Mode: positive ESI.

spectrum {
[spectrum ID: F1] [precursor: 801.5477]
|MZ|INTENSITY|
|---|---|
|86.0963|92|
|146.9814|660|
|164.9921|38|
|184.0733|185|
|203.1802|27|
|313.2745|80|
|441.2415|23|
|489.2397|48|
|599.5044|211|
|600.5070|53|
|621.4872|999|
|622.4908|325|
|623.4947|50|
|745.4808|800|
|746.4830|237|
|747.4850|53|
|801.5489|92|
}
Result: Neutral losses: C4H8 to 745.4808. Formula: undetermined. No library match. Elutes at 9.3 min.

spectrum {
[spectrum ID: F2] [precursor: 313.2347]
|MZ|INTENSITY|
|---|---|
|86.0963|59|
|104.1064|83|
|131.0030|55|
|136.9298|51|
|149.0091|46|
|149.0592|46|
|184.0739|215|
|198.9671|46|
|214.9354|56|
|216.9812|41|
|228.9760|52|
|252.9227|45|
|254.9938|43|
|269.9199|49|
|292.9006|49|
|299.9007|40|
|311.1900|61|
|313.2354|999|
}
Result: Formula: undetermined. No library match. Elutes at 6.5 min.

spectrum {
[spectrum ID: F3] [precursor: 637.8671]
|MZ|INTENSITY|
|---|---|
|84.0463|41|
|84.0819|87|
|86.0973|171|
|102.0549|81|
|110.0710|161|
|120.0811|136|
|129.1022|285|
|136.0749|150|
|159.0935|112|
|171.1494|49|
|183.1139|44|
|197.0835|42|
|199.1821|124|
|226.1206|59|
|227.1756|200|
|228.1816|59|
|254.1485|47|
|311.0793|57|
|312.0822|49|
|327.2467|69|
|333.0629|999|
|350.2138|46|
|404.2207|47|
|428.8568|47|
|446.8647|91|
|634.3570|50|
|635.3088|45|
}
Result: Formula: undetermined. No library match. Elutes at 3.8 min.

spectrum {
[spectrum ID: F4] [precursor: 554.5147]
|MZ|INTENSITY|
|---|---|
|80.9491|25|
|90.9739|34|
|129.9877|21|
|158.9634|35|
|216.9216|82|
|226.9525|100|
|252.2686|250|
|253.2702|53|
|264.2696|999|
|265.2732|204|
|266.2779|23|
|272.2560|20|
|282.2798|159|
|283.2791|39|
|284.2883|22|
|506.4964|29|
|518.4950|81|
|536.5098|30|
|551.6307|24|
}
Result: Formula candidates: C34H68NO4+ (41% of fragment height). Assuming C34H68NO4+: assigned ions: 518.4950 C34H64NO2+, 282.2798 C18H36NO+, 264.2696 C18H34N+, 252.2686 C17H34N+. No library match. Elutes at 10.5 min.

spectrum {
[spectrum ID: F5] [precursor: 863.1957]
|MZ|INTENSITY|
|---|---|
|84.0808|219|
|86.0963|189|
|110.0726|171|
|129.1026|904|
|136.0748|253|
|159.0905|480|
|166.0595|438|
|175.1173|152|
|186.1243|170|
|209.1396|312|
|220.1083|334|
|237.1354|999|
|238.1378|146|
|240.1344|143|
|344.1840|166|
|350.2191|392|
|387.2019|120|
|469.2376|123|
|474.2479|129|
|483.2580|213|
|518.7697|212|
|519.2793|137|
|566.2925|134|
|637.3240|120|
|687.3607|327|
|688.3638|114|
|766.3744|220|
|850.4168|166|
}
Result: Formula: undetermined. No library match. Elutes at 4.2 min.

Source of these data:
Organism: Mus musculus
Mass spectrometer: impact
Preparation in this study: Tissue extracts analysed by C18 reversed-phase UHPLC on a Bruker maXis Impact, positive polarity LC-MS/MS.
Sample: method: C18 RP-UHPLC positive maXis Impact; material: vagina; treatment: Candida colonization
